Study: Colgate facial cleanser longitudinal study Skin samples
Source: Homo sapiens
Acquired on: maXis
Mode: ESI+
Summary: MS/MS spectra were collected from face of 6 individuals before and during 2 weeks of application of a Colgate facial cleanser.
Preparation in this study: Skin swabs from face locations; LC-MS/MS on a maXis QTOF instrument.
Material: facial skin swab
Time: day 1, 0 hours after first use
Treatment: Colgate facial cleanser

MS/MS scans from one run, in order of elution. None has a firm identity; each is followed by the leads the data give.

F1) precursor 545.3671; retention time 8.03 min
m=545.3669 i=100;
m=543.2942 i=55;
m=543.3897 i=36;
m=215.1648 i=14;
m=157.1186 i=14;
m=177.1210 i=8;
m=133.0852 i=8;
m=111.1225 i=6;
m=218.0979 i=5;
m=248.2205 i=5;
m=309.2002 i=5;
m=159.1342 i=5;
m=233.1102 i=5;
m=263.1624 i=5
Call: No confident match or formula.

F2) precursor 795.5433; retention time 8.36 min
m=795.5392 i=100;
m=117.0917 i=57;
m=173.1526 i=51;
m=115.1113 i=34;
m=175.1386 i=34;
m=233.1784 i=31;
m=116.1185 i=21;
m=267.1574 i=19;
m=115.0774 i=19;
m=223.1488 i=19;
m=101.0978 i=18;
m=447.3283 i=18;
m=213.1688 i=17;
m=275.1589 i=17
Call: By mass alone: 117.0917 C6H13O2+, 116.1185 C5H14N3+.

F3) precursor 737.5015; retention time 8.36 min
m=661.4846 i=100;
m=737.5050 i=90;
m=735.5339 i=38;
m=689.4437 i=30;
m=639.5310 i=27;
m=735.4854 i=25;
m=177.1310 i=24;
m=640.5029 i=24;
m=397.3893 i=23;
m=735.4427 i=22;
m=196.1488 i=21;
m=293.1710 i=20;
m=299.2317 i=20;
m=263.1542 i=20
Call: Composition C36H74NaO13+; not identified further. This ion alone may not settle the call.

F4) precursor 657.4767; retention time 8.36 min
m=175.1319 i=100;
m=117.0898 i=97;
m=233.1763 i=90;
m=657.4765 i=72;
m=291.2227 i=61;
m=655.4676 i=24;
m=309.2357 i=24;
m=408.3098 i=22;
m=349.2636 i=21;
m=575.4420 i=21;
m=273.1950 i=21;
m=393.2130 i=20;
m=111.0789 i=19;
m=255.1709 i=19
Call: Best ion formula, uncertain: C33H69O12+. This spectrum alone may not be enough to confirm it.

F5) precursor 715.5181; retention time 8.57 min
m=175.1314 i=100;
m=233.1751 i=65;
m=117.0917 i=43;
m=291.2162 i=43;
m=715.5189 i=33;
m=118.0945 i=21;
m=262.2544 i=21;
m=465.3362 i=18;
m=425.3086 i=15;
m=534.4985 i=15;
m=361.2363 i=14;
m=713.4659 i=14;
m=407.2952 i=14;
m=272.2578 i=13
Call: Best ion formula, uncertain: C36H75O13+. A better scan would help confirm this.

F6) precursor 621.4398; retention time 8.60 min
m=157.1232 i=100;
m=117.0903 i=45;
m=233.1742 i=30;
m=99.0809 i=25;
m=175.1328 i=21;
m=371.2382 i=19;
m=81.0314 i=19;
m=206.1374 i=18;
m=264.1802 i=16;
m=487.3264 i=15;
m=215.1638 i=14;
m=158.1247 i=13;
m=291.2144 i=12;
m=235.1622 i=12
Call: By mass alone: 157.1232 C9H17O2+, 99.0809 C6H11O+.

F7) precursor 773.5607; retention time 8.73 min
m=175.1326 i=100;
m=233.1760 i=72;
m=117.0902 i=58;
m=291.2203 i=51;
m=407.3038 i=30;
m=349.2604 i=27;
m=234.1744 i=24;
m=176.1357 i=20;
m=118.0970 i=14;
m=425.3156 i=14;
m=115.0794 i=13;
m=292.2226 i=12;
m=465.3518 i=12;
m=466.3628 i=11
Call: Ion C39H81O14+, likely [M+H]+ of C39H80O14; structure open. A better scan would help confirm this. Confidence 0.70.
Peak formulas, by exact mass: 117.0902 = C6H13O2+; 175.1326 = C9H19O3+; 233.1760 = C12H25O4+; 349.2604 = C18H37O6+
Ranked candidates for C39H80O14 [M+H]+: CC(O)COC(C)COC(C)COC(C)COC(C)COC(C)COC(C)COC(C)COC(C)COC(C)COC(C)COC(C)COC(C)CO, p=0.24; other, p=0.76

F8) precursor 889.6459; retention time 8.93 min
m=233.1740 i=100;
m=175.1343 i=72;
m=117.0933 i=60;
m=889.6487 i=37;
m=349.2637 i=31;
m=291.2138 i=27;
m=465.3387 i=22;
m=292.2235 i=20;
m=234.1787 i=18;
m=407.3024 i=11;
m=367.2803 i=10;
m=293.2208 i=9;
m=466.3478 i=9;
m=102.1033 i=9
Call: Best ion formula, uncertain: C45H93O16+. A better scan would help confirm this.

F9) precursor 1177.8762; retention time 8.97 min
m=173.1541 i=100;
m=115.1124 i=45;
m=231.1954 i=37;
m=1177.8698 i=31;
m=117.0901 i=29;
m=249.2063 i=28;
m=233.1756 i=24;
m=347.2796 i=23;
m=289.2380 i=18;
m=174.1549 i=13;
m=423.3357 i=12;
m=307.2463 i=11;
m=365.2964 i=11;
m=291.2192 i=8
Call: By mass alone: 173.1541 C10H21O2+, 115.1124 C7H15O+.

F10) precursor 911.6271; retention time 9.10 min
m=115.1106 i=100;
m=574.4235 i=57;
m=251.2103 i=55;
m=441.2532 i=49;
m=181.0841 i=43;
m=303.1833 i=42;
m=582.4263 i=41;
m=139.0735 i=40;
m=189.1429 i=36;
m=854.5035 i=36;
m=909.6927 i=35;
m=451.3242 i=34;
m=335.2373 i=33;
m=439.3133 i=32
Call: Best ion formula, uncertain: C45H92NaO16+. A better scan would help confirm this.

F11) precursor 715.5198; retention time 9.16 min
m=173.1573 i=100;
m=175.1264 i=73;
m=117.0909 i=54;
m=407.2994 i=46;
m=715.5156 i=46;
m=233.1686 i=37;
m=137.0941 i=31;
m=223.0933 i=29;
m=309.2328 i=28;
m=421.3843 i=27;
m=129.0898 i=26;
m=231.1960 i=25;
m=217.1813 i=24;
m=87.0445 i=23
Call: By mass alone: 117.0909 C6H13O2+, 87.0445 C4H7O2+.

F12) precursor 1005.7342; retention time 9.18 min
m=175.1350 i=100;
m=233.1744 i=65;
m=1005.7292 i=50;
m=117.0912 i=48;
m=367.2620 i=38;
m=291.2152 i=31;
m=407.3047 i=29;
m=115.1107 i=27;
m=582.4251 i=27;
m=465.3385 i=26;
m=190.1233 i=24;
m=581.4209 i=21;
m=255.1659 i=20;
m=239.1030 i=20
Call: Best ion formula, uncertain: C51H105O18+. A better scan would help confirm this.

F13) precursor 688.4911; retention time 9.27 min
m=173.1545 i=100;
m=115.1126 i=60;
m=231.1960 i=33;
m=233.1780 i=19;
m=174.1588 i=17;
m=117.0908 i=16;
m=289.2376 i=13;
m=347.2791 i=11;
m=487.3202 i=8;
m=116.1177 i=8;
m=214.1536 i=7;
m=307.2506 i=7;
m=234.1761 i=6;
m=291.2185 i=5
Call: Best ion formula, uncertain: C37H71NO8P+. Confidence 0.60.
Peak formulas, by exact mass: 115.1126 = C7H15O+; 117.0908 = C6H13O2+; 173.1545 = C10H21O2+; 231.1960 = C13H27O3+; 233.1780 = C15H23NO+•; 289.2376 = C16H33O4+; 347.2791 = C19H39O5+; 487.3202 = C26H48O6P+

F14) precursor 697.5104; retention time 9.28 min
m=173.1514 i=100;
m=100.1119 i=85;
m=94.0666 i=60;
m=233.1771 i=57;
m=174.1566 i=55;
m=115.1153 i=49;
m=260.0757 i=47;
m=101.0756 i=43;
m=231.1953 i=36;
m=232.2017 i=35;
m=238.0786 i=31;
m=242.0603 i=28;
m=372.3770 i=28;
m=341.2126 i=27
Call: By mass alone: 100.1119 C6H14N+.

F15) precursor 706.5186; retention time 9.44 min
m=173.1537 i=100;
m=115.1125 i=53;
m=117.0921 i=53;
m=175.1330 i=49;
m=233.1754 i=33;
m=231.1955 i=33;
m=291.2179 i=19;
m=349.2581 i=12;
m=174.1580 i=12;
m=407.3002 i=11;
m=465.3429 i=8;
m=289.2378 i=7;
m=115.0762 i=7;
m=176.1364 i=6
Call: By mass alone: 173.1537 C10H21O2+, 115.1125 C7H15O+, 115.0762 C6H11O2+.
